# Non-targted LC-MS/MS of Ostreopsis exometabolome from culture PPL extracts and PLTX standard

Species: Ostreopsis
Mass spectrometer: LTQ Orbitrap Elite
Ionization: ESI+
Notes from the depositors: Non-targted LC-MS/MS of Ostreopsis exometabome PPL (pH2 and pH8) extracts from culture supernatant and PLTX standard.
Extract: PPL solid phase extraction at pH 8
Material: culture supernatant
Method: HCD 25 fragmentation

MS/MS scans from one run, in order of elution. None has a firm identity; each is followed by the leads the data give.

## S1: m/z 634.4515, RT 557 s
(291.2309,6) [C19H31O2+]  (309.1926,2)  (335.2560,5) [C21H35O3+]  (403.2327,2)
(491.2850,17) [C24H43O10+]  (511.3614,2)  (529.3696,2)  (543.3853,2)
(573.3995,3)  (575.4117,37) [C31H59O9+]  (576.4135,9)  (615.4014,2)
(617.4246,100) [C33H61O10+]  (618.4269,7)
[M+NH4]+ of C33H60O10: Nonoxynol-9, CCCCCCCCCc1ccc(OCCOCCOCCOCCOCCOCCOCCOCCOCCO)cc1, or an isomer much like it. This scan alone may not settle the call.
Possible structures for C33H60O10 [M+NH4]+ (probability): Nonoxynol-9, CCCCCCCCCc1ccc(OCCOCCOCCOCCOCCOCCOCCOCCOCCO)cc1: 49%; CCCCCCC(C)(C)c1ccc(OCCOCCOCCOCCOCCOCCOCCOCCOCCO)cc1: 7%; CCC(C)CC(C)(CC)c1ccc(OCCOCCOCCOCCOCCOCCOCCOCCOCCO)cc1: 5%; CCC(C)CCC(CC)c1ccc(OCCOCCOCCOCCOCCOCCOCCOCCOCCO)cc1: 5%; none of these: 34%

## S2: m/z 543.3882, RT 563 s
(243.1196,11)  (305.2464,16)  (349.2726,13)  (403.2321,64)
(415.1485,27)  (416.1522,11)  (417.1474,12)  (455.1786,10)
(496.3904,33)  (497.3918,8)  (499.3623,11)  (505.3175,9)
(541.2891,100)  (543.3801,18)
The ion is C30H55O8+. This scan alone may not settle the call.

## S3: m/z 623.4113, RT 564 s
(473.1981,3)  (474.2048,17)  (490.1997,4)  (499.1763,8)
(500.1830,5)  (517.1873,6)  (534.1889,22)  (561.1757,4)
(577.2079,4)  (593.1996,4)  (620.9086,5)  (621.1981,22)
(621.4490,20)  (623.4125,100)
The ion is C33H60NaO9+. This scan alone may not settle the call.

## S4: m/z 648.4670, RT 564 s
(279.1598,2)  (305.2471,15) [C20H33O2+]  (349.2731,8) [C22H37O3+]  (403.2335,3)
(491.2846,24) [C24H43O10+]  (492.2870,5)  (543.3861,3)  (587.4141,4)
(589.4288,4) [C32H61O9+]  (631.4409,100) [C34H63O10+]  (632.4438,51)
Ion C34H66NO10+, likely [M+NH4]+ of C34H62O10; structure open.
Possible structures for C34H62O10 [M+NH4]+ (probability): CCCCCCCCCCc1ccc(OCCOCCOCCOCCOCCOCCOCCOCCOCCO)cc1 (in silico): 16%; CCC(C)(C)c1ccc(OCCOCCOCCOCCOCCOCCOCCOCCOCCO)c(C(C)(C)CC)c1: 7%; none of these: 77%

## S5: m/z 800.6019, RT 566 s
(86.0961,3)  (104.1067,100) [C5H14NO+]  (105.1100,6)  (132.1017,40) [C6H14NO2+]
(133.1053,3)  (178.1073,7) [C7H16NO4+]  (472.3627,3)  (544.3631,2)
(800.6026,97) [C48H82NO8+ (precursor)]
Ion formula probably C48H82NO8+.

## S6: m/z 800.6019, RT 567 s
(472.3627,31) [C26H50NO6+]  (473.3658,8)  (490.3740,6) [C26H52NO7+]  (544.3624,50) [C32H50NO6+]
(545.3661,16)  (546.3652,3)  (562.3736,8) [C32H52NO7+]  (563.3790,2)
(726.5982,3)  (756.6117,16) [C47H82NO6+]  (757.6170,7)  (758.6161,2)
(797.5452,3)  (800.6031,100) [C48H82NO8+ (precursor)]
Ion formula probably C48H82NO8+.

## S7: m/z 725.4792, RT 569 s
(475.2874,4)  (491.2830,2)  (613.3536,3) [C30H54NaO11+]  (653.3851,3) [C33H58NaO11+]
(725.4797,100) [C38H70NaO11+ (precursor)]
Ion formula probably C38H70NaO11+. Another ion of the same compound would help confirm this.

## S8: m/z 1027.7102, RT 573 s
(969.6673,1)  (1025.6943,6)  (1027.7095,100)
Ion formula probably C51H104NaO18+. Another ion of the same compound would help confirm this.
